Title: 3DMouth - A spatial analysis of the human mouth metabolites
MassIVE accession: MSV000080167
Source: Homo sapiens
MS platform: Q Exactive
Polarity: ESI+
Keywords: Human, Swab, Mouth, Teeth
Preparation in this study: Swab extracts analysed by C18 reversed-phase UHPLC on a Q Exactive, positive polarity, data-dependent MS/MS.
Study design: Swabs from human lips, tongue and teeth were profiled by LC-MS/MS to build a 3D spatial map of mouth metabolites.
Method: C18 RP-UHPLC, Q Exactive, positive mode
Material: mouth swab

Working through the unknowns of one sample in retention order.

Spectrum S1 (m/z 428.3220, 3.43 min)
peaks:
  87.044: 0.055  # C4H7O2+
  87.081: 0.061  # C5H11O+
  89.060: 0.435  # C4H9O2+
  103.076: 1.000  # C5H11O2+
  104.079: 0.056
  117.091: 0.057  # C6H13O2+
  131.107: 0.119  # C7H15O2+
  133.086: 0.183
  147.101: 0.321  # C7H15O3+
  428.321: 0.490  # precursor
Interpretation: Likely formula C20H42O8 ([M+NH4]+, ion C20H46NO8+). Likely class: Organooxygen compounds.
Chance of each structure for C20H42O8 [M+NH4]+: CCC(C)COCCOCCOCCOCCOCCOCCOCCOC: 19%; CCCCCOCCOCCOCCOCCOCCOCCOCCOC: 15%; CC(C)OCCOCCOCCOCCOCCOCCOCCOC(C)C: 10%; none of these: 56%

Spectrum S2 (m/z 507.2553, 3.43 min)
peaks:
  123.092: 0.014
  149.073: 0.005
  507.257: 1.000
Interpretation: Best ion formula, uncertain: C22H44KO10+. This ion alone may not settle the call.

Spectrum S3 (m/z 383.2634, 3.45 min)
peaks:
  87.081: 0.261  # C5H11O+
  89.060: 0.764  # C4H9O2+
  103.076: 1.000  # C5H11O2+
  104.079: 0.060
  117.091: 0.059  # C6H13O2+
  131.107: 0.243  # C7H15O2+
  133.086: 0.121
  147.101: 0.199  # C7H15O3+
  175.133: 0.043  # C9H19O3+
  229.073: 0.080
Interpretation: [M+H]+ of C18H38O8; best candidate, uncertain: CCCOCCOCCOCCOCCOCCOCCOCCOC. Likely class: Organooxygen compounds.
Chance of each structure for C18H38O8 [M+H]+: CCCOCCOCCOCCOCCOCCOCCOCCOC: 52%; COCCOCCOCCOCCOCCOCCOCCOC(C)C: 13%; none of these: 35%

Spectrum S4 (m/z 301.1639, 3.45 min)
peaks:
  89.024: 0.180  # C3H5O3+
  111.044: 0.718  # C6H7O2+
  121.101: 0.205  # C9H13+
  149.096: 1.000  # C10H13O+
  155.070: 0.445
  173.081: 0.722  # C8H13O4+
  177.091: 0.213
  195.101: 0.166  # C11H15O3+
  283.153: 0.281  # C15H23O5+
  301.164: 0.653  # precursor
Interpretation: Best ion formula, uncertain: C15H25O6+.

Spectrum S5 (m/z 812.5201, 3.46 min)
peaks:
  87.044: 0.037
  89.060: 0.122  # C4H9O2+
  103.076: 1.000  # C5H11O2+
  104.079: 0.046
  117.091: 0.063  # C6H13O2+
  133.086: 0.071
  147.101: 0.329  # C7H15O3+
  812.521: 0.053  # precursor
Interpretation: [M+NH4]+ of C36H74O18; best candidate, uncertain: COCCOCCOCCOCCOCCOCCOCCOCCOCCOCCOCCOCCOCCOCCOCCOCCOCCOC. Likely class: Organooxygen compounds.
Chance of each structure for C36H74O18 [M+NH4]+: COCCOCCOCCOCCOCCOCCOCCOCCOCCOCCOCCOCCOCCOCCOCCOCCOCCOC: 58%; COCCOCCOCCOCCOCCOCC(COCCOCCOCCOCCOCCOC)OCCOCCOCCOCCOCCOC: 5%; none of these: 37%

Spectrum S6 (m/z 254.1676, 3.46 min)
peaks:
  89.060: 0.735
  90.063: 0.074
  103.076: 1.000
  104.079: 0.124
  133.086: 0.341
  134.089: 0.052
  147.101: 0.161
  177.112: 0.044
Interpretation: [M+H]+ of C11H24O6, probably 2,5,8,11,14-Pentaoxahexadecan-16-ol, COCCOCCOCCOCCOCCO. What was isolated is the M+1 isotope of that ion.

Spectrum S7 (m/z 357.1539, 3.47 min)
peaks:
  89.060: 0.290  # C4H9O2+
  103.076: 0.511  # C5H11O2+
  111.044: 0.302  # C6H7O2+
  129.055: 0.158  # C6H9O3+
  131.107: 0.158  # C7H15O2+
  147.102: 0.177  # C7H15O3+
  155.070: 0.495
  173.081: 1.000  # C8H13O4+
  229.107: 0.282  # C11H17O5+
  357.154: 0.537  # precursor
Interpretation: Best ion formula, uncertain: C17H25O8+.

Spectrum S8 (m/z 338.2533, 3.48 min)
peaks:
  86.097: 0.055  # C5H12N+
  89.061: 0.034
  103.076: 1.000  # C5H11O2+
  104.080: 0.054
  129.092: 0.081  # C7H13O2+
  147.101: 0.860  # C7H15O3+
  148.107: 0.070
  338.254: 0.691  # precursor
Interpretation: Best ion formula, uncertain: C16H36NO6+.

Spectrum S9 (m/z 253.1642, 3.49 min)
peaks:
  89.060: 0.771  # C4H9O2+
  90.063: 0.036
  103.076: 1.000  # C5H11O2+
  104.079: 0.068
  133.086: 0.339
  134.089: 0.033
  147.101: 0.162  # C7H15O3+
  177.112: 0.040  # C8H17O4+
  253.164: 0.084  # precursor
Interpretation: Likely 2,5,8,11,14-Pentaoxahexadecan-16-ol, COCCOCCOCCOCCOCCO or a close isomer (C11H24O6, [M+H]+). Likely class: Organooxygen compounds.
Chance of each structure for C11H24O6 [M+H]+: 2,5,8,11,14-Pentaoxahexadecan-16-ol, COCCOCCOCCOCCOCCO: 48%; none of these: 52%

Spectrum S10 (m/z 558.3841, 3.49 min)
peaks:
  85.065: 0.152  # C5H9O+
  87.045: 0.318  # C4H7O2+
  89.060: 0.192  # C4H9O2+
  103.076: 0.741  # C5H11O2+
  117.091: 0.070  # C6H13O2+
  129.091: 0.244  # C7H13O2+
  133.086: 0.139
  147.101: 0.277  # C7H15O3+
  173.117: 0.145  # C9H17O3+
  558.384: 1.000  # precursor
Interpretation: Likely formula C26H52O11 ([M+NH4]+, ion C26H56NO11+). This scan alone may not settle the call.
Chance of each structure: COCCOCCOCCOCCOCCOCCOCCOCCOCCCCC(=O)OC(C)(C)C as [M+NH4]+ (in silico): 6%; CCCNCCOCCOCCOCCOCCOCCOCCOCCOCCOCCOCCOC as [M+H]+: 5%; none of these: 89%

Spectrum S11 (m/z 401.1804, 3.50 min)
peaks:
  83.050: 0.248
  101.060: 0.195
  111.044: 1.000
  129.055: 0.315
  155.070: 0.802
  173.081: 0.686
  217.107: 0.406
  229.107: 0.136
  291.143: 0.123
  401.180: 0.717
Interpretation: Reads as magnesium adduct ion (MgC13H33N2O8S+).

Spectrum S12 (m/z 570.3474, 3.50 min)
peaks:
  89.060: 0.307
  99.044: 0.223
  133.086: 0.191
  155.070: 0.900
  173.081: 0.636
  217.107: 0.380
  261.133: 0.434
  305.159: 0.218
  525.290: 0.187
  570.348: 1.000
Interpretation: Formula candidates: C26H52NO12+, score 0.29; C33H48NO7+, score 0.12. Losses from the precursor: C2H7N to 525.290. Small ions: 89.060 C4H9O2+. Often a marker: 89.060 (polyethylene glycol unit); isomers are possible.

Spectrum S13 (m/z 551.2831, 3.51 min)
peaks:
  149.073: 0.006  # C8H14K+
  155.072: 0.006
  551.283: 1.000  # precursor
Interpretation: Likely formula C24H48O11 ([M+K]+, ion C24H48KO11+). This ion alone may not settle the call.

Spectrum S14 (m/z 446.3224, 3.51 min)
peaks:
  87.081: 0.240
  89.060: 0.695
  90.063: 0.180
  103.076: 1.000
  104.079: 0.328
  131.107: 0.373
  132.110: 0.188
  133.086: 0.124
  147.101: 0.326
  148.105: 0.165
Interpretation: Best ion formula, uncertain: C20H46NO9+. What was isolated is the M+2 isotope of that ion.

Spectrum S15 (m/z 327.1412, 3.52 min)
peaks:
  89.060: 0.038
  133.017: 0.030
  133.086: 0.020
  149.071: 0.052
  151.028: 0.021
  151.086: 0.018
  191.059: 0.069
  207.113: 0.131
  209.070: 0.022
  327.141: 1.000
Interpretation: Reads as calcium adduct ion (CaC14H27N2O2S+).

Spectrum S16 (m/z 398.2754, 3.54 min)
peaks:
  85.065: 0.116  # C5H9O+
  87.045: 0.227  # C4H7O2+
  89.060: 0.259  # C4H9O2+
  100.076: 0.125
  103.076: 1.000  # C5H11O2+
  129.091: 0.159  # C7H13O2+
  131.107: 0.080  # C7H15O2+
  133.086: 0.118
  147.101: 0.322  # C7H15O3+
  173.117: 0.073  # C9H17O3+
Interpretation: [M+NH4]+ of C18H36O8; best candidate, uncertain: C=CCOCCOCCOCCOCCOCCOCCOCCOC. Likely class: Organooxygen compounds.
Chance of each structure for C18H36O8 [M+NH4]+: C=CCOCCOCCOCCOCCOCCOCCOCCOC: 68%; none of these: 32%

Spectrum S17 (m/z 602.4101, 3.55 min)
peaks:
  85.065: 0.203  # C5H9O+
  87.044: 0.384  # C4H7O2+
  89.060: 0.260  # C4H9O2+
  103.076: 0.864  # C5H11O2+
  117.091: 0.098  # C6H13O2+
  129.091: 0.245  # C7H13O2+
  133.086: 0.173
  147.101: 0.314  # C7H15O3+
  173.117: 0.133  # C9H17O3+
  602.410: 1.000  # precursor
Interpretation: Best ion formula, uncertain: C28H60NO12+.
Chance of each structure for C28H56O12 [M+NH4]+: C=CCOCCOCCOCCOCCOCCOCCOCCOCCOCCOCCOCCOC(C)C: 11%; none of these: 89%

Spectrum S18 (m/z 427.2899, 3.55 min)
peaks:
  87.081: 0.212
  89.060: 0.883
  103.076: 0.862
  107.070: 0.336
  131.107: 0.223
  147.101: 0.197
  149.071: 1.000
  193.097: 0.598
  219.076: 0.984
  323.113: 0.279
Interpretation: Best ion formula, uncertain: C20H43O9+. Some main peaks are unassigned, so the spectrum may be mixed.

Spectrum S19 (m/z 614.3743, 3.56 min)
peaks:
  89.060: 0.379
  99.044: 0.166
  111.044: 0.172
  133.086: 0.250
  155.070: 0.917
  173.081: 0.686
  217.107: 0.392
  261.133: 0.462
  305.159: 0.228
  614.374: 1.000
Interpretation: Formula candidates: C35H52NO8+, score 0.09. Small ions: 89.060 C4H9O2+. Often a marker: 89.060 (polyethylene glycol unit); isomers are possible.

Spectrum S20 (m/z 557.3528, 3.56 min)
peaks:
  85.065: 0.249  # C5H9O+
  87.045: 0.536  # C4H7O2+
  89.060: 0.302  # C4H9O2+
  103.076: 1.000  # C5H11O2+
  104.079: 0.063
  117.091: 0.100  # C6H13O2+
  129.091: 0.236  # C7H13O2+
  133.086: 0.149
  147.101: 0.241  # C7H15O3+
  173.117: 0.060  # C9H17O3+
Interpretation: [M+H]+ of C26H52O12; best candidate, uncertain: C=CCOCCOCCOCCOCCOCCOCCOCCOCCOCCOCCOCCOC. Likely class: Organooxygen compounds.
Chance of each structure for C26H52O12 [M+H]+: C=CCOCCOCCOCCOCCOCCOCCOCCOCCOCCOCCOCCOC: 61%; COCCOCCOCCOCCOCCOCCOCCOCCOCCOCCOC1CCCCO1: 6%; C=COCCCOCCOCCOCCOCCOCCOCCOCCOCCOCCOCCOC: 3%; none of these: 30%

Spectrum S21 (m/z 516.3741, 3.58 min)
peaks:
  89.060: 0.502  # C4H9O2+
  100.076: 0.149
  103.076: 1.000  # C5H11O2+
  123.092: 0.396
  131.107: 0.201  # C7H15O2+
  133.086: 0.210
  147.101: 0.358  # C7H15O3+
  149.071: 0.150
  297.134: 0.137
  516.374: 0.588  # precursor
Interpretation: Likely formula C24H50O10 ([M+NH4]+, ion C24H54NO10+). Likely class: Organooxygen compounds.

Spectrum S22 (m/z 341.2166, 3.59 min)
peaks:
  87.045: 0.039
  89.060: 0.831  # C4H9O2+
  90.063: 0.046
  103.076: 1.000  # C5H11O2+
  104.079: 0.065
  133.086: 0.429
  147.101: 0.227  # C7H15O3+
  149.071: 0.034
  177.112: 0.071  # C8H17O4+
  243.071: 0.037
Interpretation: [M+H]+ of C15H32O8; a weak lead is COCCOCCOCCOCCOCCOCCOCCO or something close to it.
Chance of each structure for C15H32O8 [M+H]+: COCCOCCOCCOCCOCCOCCOCCO: 50%; none of these: 50%

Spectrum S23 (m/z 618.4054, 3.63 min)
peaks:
  85.065: 0.237  # C5H9O+
  87.045: 0.516  # C4H7O2+
  89.060: 0.268  # C4H9O2+
  103.076: 1.000  # C5H11O2+
  117.091: 0.111  # C6H13O2+
  129.091: 0.310  # C7H13O2+
  133.086: 0.173
  147.101: 0.329  # C7H15O3+
  173.117: 0.139  # C9H17O3+
  618.405: 0.142  # precursor
Interpretation: [M+NH4]+ of C28H56O13; best candidate, uncertain: C=CCOCCOCCOCCOCCOCCOCCOCCOCCOCCOCCOCCOCCOC. Likely class: Organooxygen compounds.
Chance of each structure for C28H56O13 [M+NH4]+: C=CCOCCOCCOCCOCCOCCOCCOCCOCCOCCOCCOCCOCCOC: 58%; COCCOCCOCCOCCOCCOCCOCCOCCOCCOCCOCCOC1CCCCO1: 5%; C=COCCCOCCOCCOCCOCCOCCOCCOCCOCCOCCOCCOCCOC: 3%; none of these: 34%

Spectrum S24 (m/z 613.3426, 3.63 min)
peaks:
  83.050: 0.079  # C5H7O+
  89.060: 0.384  # C4H9O2+
  111.044: 0.218  # C6H7O2+
  133.086: 0.173
  137.060: 0.090  # C8H9O2+
  155.070: 1.000
  156.074: 0.090
  173.081: 0.514  # C8H13O4+
  217.107: 0.237  # C10H17O5+
  261.133: 0.237  # C12H21O6+
Interpretation: Best ion formula, uncertain: C28H53O14+.

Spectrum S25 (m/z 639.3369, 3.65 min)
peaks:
  123.092: 0.005
  149.072: 0.006  # C8H14K+
  639.335: 1.000  # precursor
Interpretation: [M+K]+ of C28H56O13; best candidate, uncertain: C=CCOCCOCCOCCOCCOCCOCCOCCOCCOCCOCCOCCOCCOC. This ion alone may not settle the call.

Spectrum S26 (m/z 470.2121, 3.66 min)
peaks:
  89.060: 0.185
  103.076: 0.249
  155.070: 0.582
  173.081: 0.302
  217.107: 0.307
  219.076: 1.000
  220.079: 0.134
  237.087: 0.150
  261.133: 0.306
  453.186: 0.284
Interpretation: Formula candidates: C25H32N3O4S+, score 0.53; C19H33N3NaO9+, score 0.10. If right, neutral C25H31N3O4S, [M+H]+. Under C25H32N3O4S+: peaks explained: 453.186 C25H29N2O4S+, 261.133 C16H21OS+, 237.087 C11H13N2O4+, 219.076 C11H11N2O3+, 217.107 C14H17S+, 173.081 C8H13O4+, 103.076 C5H11O2+. Losses from the precursor: NH3 to 453.186.

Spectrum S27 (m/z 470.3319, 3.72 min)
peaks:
  87.044: 0.041  # C4H7O2+
  89.060: 0.218  # C4H9O2+
  103.076: 1.000  # C5H11O2+
  104.079: 0.075
  117.091: 0.040  # C6H13O2+
  133.086: 0.127
  147.101: 0.348  # C7H15O3+
  148.105: 0.038
  470.332: 0.231  # precursor
Interpretation: Best ion formula, uncertain: C22H48NO9+. This ion alone may not settle the call.

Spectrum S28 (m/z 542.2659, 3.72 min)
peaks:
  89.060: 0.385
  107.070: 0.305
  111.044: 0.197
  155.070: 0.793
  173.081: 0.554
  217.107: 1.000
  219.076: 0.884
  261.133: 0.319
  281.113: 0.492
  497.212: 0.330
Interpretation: Losses from the precursor: C2H7N to 497.212. Small ions: 107.070 C4H11O3+, 89.060 C4H9O2+. Often a marker: 89.060 (polyethylene glycol unit); isomers are possible.

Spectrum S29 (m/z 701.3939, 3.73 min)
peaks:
  87.044: 0.092  # C4H7O2+
  89.060: 0.486  # C4H9O2+
  111.044: 0.193  # C6H7O2+
  133.086: 0.232
  137.060: 0.105  # C8H9O2+
  155.070: 1.000
  156.074: 0.093
  173.081: 0.549  # C8H13O4+
  217.107: 0.255  # C10H17O5+
  261.133: 0.267  # C12H21O6+
Interpretation: Best ion formula, uncertain: C32H61O16+.

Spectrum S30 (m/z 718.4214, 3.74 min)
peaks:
  87.045: 0.100  # C4H7O2+
  89.060: 0.499  # C4H9O2+
  111.044: 0.205  # C6H7O2+
  133.086: 0.250
  137.060: 0.103  # C8H9O2+
  155.070: 1.000
  173.081: 0.577  # C8H13O4+
  217.107: 0.272  # C10H17O5+
  261.133: 0.309  # C12H21O6+
  305.159: 0.121  # C14H25O7+
Interpretation: Likely formula C32H60O16 ([M+NH4]+, ion C32H64NO16+).

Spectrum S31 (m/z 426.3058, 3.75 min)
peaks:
  87.045: 0.099  # C4H7O2+
  89.060: 0.186  # C4H9O2+
  103.076: 1.000  # C5H11O2+
  104.080: 0.074
  117.092: 0.038
  133.086: 0.068
  147.101: 0.331  # C7H15O3+
  193.064: 0.047
  219.076: 0.052
  426.306: 0.376  # precursor
Interpretation: Likely formula C20H40O8 ([M+NH4]+, ion C20H44NO8+).

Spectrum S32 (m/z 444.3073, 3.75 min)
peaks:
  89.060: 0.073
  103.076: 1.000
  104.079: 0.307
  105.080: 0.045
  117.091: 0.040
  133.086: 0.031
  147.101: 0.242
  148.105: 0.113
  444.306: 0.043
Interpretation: Likely formula C20H40O9 ([M+NH4]+, ion C20H44NO9+). What was isolated is the M+2 isotope of that ion.

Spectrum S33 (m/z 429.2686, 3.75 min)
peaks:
  87.045: 0.065  # C4H7O2+
  89.060: 0.966  # C4H9O2+
  90.063: 0.050
  103.076: 1.000  # C5H11O2+ from *CCOCCOC
  104.079: 0.068
  133.086: 0.491
  134.089: 0.036
  147.101: 0.252  # C7H15O3+ from *CCOCCOCCOC
  177.112: 0.094  # C8H17O4+
Interpretation: [M+H]+ of C19H40O10, probably nonaethylene glycol monomethyl ether, COCCOCCOCCOCCOCCOCCOCCOCCOCCO. Likely class: Organooxygen compounds.
Chance of each structure for C19H40O10 [M+H]+: nonaethylene glycol monomethyl ether, COCCOCCOCCOCCOCCOCCOCCOCCOCCO: 76%; none of these: 24%

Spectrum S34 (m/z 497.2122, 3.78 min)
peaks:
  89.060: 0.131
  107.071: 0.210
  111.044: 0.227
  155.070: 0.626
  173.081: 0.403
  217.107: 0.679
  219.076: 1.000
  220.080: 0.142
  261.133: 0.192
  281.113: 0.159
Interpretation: Reads as magnesium adduct ion (MgC17H37N4O9S+).
